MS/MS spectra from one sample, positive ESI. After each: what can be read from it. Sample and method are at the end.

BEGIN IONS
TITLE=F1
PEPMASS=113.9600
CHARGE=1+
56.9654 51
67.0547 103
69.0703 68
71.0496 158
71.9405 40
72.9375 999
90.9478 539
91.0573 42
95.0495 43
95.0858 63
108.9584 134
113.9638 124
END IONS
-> Likely inorganic or metal-containing ion. A better scan would help confirm this. Estimated probability 0.78. It comes off at 8.9 min.

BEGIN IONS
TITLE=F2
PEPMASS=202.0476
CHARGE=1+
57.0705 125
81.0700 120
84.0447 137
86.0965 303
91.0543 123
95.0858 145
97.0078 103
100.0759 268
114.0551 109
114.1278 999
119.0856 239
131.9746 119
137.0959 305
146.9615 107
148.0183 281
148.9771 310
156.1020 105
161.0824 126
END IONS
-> Tentative composition C9H9NNaO3+. Another ion of the same compound would help confirm this. Much of the strong signal is not assigned to this ion. It comes off at 8.8 min.

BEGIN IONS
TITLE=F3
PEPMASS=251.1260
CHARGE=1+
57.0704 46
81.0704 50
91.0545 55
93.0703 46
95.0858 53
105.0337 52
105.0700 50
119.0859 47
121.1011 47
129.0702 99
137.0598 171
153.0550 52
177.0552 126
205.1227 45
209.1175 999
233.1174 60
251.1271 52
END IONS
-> Reads as magnesium adduct ion (MgC14H17N3+). Estimated probability 0.52. It comes off at 8.7 min.

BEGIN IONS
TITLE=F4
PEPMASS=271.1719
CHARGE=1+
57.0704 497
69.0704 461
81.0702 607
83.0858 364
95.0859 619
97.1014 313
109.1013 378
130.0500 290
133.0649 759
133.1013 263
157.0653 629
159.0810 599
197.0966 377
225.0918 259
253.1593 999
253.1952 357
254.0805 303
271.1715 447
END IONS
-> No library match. Formula: undetermined. Low-mass fragments fit 109.1013 C8H13+, 97.1014 C7H13+, 95.0859 C7H11+, 83.0858 C6H11+, 81.0702 C6H9+, 69.0704 C5H9+, 57.0704 C4H9+. It comes off at 8.6 min.

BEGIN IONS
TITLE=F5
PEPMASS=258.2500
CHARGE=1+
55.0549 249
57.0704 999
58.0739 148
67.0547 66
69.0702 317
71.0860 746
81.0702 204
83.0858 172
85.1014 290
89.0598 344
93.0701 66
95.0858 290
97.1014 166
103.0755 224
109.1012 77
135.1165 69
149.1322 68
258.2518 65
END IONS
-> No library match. Formula: undetermined. Low-mass fragments fit 57.0704 C4H9+, 55.0549 C4H7+. It comes off at 8.7 min.

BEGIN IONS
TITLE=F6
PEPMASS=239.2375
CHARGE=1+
55.0548 88 C4H7+ loss of C12H24O
57.0705 515 C4H9+ loss of C12H22O
67.0547 155 C5H7+ loss of C11H24O
69.0704 135 C5H9+ loss of C11H22O
71.0860 410 C5H11+ loss of C11H20O
81.0702 292 C6H9+ loss of C10H22O
83.0857 172 C6H11+ loss of C10H20O
85.1015 169 C6H13+ loss of C10H18O
95.0856 389 C7H11+ loss of C9H20O
109.1015 196 C8H13+ loss of C8H18O
123.1171 72 C9H15+ loss of C7H16O
126.9721 85
134.0967 89
165.0701 168
166.0773 141
178.0780 248
193.1015 999
194.1046 90
END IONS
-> The ion is C16H31O+. Estimated probability 0.98. It comes off at 8.6 min.

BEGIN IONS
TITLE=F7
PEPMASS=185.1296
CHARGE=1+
72.9375 80
83.0858 160 C6H11+ loss of C3H6N2O2
100.0758 61 C5H10NO+ loss of C4H7NO
109.0286 66
109.0650 99 C7H9O+ loss of C2H8N2O
113.9639 185
114.9565 87
115.9642 61
116.9721 122
117.9799 230
125.1075 258 C7H13N2+ loss of C2H4O2
126.0915 999 C7H12NO+ loss of C2H5NO
131.9744 98
132.9669 62
143.1180 135 C7H15N2O+ loss of C2H2O
153.0549 62
161.9698 60
185.1288 216 C9H17N2O2+ precursor
END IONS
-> Ion C9H17N2O2+, likely [M+H]+ of C9H16N2O2; structure open. Estimated probability 0.86. It comes off at 8.9 min.

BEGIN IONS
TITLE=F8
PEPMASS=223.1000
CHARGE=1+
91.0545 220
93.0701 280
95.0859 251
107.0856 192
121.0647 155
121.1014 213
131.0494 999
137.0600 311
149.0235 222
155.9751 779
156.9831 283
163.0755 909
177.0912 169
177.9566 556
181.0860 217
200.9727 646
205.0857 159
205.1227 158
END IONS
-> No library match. Formula: undetermined. Low-mass fragments fit 121.1014 C9H13+, 107.0856 C8H11+, 95.0859 C7H11+, 93.0701 C7H9+, 91.0545 C7H7+. Commonly read as 91.0545 (benzyl or tropylium), though other structures fit. It comes off at 8.9 min.

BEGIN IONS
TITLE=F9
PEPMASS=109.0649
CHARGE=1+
53.0392 115 C4H5+ loss of C3H4O
55.0548 65 C4H7+ loss of C3H2O
67.0547 999 C5H7+ loss of C2H2O
67.9353 819
68.9355 78
68.9432 59
79.0545 387 C6H7+ loss of CH2O
80.0579 322
81.0338 156 C5H5O+ loss of C2H4
81.0701 657 C6H9+ loss of CO
85.0070 61
87.0041 102
91.0544 63 C7H7+ loss of H2O
94.0415 93
96.0525 78
107.0492 74
109.0649 681 C7H9O+ precursor
END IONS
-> Ion C7H9O+, likely [M+H]+ of C7H8O; structure open. Estimated probability 0.89. It comes off at 8.6 min.

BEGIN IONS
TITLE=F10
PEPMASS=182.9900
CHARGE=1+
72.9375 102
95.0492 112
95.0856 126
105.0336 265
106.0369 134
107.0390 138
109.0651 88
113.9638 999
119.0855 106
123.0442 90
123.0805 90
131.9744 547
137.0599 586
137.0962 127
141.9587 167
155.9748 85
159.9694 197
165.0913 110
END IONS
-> Likely inorganic or metal-containing ion. A better scan would help confirm this. Estimated probability 0.78. It comes off at 8.6 min.

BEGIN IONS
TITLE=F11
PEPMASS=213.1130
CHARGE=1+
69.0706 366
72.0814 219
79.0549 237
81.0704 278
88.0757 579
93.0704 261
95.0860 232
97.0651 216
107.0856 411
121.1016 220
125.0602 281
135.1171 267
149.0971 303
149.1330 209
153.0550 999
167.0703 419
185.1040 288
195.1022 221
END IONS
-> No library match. Formula: undetermined. Mass differences fit H2O to 195.1022, C2H6O to 167.0703, CH2O2 + H2O to 149.0971, C5H8O4 to 81.0704. Low-mass fragments fit 153.0550 C8H9O3+, 149.0971 C10H13O+, 135.1171 C10H15+, 125.0602 C7H9O2+, 121.1016 C9H13+, 107.0856 C8H11+, 97.0651 C6H9O+, 95.0860 C7H11+, 93.0704 C7H9+, 88.0757 C4H10NO+, 81.0704 C6H9+, 79.0549 C6H7+, 72.0814 C4H10N+, 69.0706 C5H9+. It comes off at 8.9 min.

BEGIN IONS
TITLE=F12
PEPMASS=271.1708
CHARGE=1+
57.0704 588 C4H9+
69.0703 489 C5H9+
71.0858 327 C5H11+
81.0701 422 C6H9+ loss of C12H14O2
83.0858 390 C6H11+ loss of C12H12O2
95.0857 404 C7H11+ loss of C11H12O2
97.1013 351 C7H13+ loss of C11H10O2
107.0855 305 C8H11+ loss of C10H12O2
121.0284 301 C7H5O2+ loss of C11H18
130.0497 408
133.0651 714 C9H9O+ loss of C9H14O
157.0658 678 C11H9O+ loss of C7H14O
159.0805 571 C11H11O+ loss of C7H12O
197.0961 402 C14H13O+ loss of C4H10O
225.0912 430
253.1595 999 C18H21O+ loss of H2O
254.0819 295
271.1687 555 C18H23O2+ precursor
END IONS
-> [M+H]+ of C18H22O2; a weak lead is Estrone, CC12CCC3c4ccc(O)cc4CCC3C1CCC2=O or something close to it. Estimated probability 0.66. It comes off at 8.8 min.
Possible structures for C18H22O2 [M+H]+ (probability): Estrone, CC12CCC3c4ccc(O)cc4CCC3C1CCC2=O (39%); other (61%)

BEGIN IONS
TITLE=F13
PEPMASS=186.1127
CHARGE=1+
55.0548 69 C4H7+ loss of C5H9NO3
69.0704 52 C5H9+ loss of C4H7NO3
72.9375 156
83.0858 732 C6H11+ loss of C3H5NO3
90.9476 77
98.0602 60 C5H8NO+ loss of C4H8O2
100.0760 53 C5H10NO+ loss of C4H6O2
111.0807 86 C7H11O+ loss of C2H5NO2
113.9638 300
117.9800 58
118.9678 73
119.9753 161
125.1075 223
126.0915 999 C7H12NO+ loss of C2H4O2
127.0950 120
131.9743 174
143.1182 102
186.1127 68 C9H16NO3+ precursor
END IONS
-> Ion C9H16NO3+, likely [M+H]+ of C9H15NO3; structure open. Estimated probability 0.88. It comes off at 8.9 min.

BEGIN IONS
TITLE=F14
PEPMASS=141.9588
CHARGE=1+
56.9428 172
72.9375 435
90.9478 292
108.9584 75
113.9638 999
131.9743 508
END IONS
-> Likely inorganic or metal-containing ion. Estimated probability 0.80. It comes off at 8.7 min.

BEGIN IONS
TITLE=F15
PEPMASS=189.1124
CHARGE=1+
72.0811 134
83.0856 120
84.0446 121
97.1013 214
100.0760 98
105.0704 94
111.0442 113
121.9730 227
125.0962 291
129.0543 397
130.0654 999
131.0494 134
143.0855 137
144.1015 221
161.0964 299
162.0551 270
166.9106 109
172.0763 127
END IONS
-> Ion C9H17O4+, likely [M+H]+ of C9H16O4; structure open. Much of the strong signal is not assigned to this ion. It comes off at 8.7 min.

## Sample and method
Source: Homo sapiens
Mass spectrometer: Q Exactive
Study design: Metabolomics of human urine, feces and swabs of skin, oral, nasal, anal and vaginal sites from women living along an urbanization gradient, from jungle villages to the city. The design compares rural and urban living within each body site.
Run details: method: C18 positive ESI, Q Exactive; extract: methanol; material: urine; clinical group: healthy
Dataset: Amerindians UrbanizationGradient
